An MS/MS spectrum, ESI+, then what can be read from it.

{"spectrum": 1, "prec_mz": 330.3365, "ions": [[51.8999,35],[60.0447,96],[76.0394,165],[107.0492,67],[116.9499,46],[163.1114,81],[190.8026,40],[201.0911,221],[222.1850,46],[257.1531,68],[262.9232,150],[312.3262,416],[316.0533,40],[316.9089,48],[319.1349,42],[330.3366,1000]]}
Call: Tentative composition C20H44NO2+. Retention 276 s.

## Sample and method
Study organism: Bacteroidetes
Acquired on: Q Exactive
Preparation in this study: Q Exactive LC-MS/MS of sphingolipid standards and a Bacteroides extract at stepped collision energies of 10 to 50.
Sample metadata: genotype: wild type; method: MS/MS collision energy 10
Data set: Analysis of sphingolipids produced by commensal Bacteroides
